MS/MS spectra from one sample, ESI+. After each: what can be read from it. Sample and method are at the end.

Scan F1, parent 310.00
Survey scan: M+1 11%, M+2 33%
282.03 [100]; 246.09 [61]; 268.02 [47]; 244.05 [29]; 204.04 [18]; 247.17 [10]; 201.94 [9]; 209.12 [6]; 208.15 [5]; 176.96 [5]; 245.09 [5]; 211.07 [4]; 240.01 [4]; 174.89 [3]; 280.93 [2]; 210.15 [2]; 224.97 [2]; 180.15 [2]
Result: Likely inorganic or metal-containing ion. This scan alone may not settle the call. Confidence 0.78. Eluted at 331 s. CE 35.

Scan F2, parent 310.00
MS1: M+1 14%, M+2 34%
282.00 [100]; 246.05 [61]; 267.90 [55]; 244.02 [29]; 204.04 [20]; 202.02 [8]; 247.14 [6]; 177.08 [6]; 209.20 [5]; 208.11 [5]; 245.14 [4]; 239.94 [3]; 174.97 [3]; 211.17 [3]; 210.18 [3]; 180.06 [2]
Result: Likely inorganic or metal-containing ion. This scan alone may not settle the call. Confidence 0.78. Eluted at 322 s. CE 35.

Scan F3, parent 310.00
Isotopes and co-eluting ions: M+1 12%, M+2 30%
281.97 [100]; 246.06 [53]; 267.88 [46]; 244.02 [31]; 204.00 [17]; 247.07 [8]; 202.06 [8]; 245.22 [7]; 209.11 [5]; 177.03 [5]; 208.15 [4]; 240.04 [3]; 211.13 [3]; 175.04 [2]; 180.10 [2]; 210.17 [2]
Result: Likely inorganic or metal-containing ion. This scan alone may not settle the call. Confidence 0.78. Eluted at 335 s. CE 35.

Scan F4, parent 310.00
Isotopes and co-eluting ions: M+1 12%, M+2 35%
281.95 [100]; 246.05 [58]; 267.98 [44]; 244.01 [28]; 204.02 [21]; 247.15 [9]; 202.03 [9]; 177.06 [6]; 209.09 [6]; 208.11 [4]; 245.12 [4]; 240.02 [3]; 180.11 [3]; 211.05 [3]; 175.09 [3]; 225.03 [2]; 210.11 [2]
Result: Likely inorganic or metal-containing ion. This scan alone may not settle the call. Confidence 0.78. Eluted at 320 s. CE 35.

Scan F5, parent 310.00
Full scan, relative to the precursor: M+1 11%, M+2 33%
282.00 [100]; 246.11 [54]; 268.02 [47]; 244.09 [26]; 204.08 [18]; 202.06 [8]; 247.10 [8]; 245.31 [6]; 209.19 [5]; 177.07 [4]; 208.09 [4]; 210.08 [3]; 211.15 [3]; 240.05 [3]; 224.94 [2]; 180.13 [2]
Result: Likely inorganic or metal-containing ion. This scan alone may not settle the call. Confidence 0.78. Eluted at 324 s. CE 35.

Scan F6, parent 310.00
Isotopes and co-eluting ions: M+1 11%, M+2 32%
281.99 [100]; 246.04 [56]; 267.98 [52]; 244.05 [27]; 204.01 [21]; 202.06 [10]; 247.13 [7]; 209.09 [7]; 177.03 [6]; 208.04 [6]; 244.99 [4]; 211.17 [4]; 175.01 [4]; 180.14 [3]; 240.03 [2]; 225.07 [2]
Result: Likely inorganic or metal-containing ion. This scan alone may not settle the call. Confidence 0.78. Eluted at 329 s. CE 35.

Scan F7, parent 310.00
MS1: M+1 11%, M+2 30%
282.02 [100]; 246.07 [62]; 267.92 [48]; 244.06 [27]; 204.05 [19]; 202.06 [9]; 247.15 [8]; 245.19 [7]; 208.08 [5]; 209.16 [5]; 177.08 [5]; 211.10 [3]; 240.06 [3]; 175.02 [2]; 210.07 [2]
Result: Likely inorganic or metal-containing ion. This scan alone may not settle the call. Confidence 0.78. Eluted at 327 s. CE 35.

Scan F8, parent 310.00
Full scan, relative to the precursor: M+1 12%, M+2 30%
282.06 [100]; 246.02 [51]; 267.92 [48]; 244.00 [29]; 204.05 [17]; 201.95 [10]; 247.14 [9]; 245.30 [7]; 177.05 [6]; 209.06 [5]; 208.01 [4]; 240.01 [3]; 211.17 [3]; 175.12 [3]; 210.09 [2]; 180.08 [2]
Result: Likely inorganic or metal-containing ion. This scan alone may not settle the call. Confidence 0.78. Eluted at 326 s. CE 35.

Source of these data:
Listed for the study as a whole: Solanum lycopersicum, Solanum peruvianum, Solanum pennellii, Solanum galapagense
Instrument: LTQ-FT (Thermo Fisher Scientific)
Sample: organism: Solanum galapagense; tissue: fruit; cultivar: LA1408
Project: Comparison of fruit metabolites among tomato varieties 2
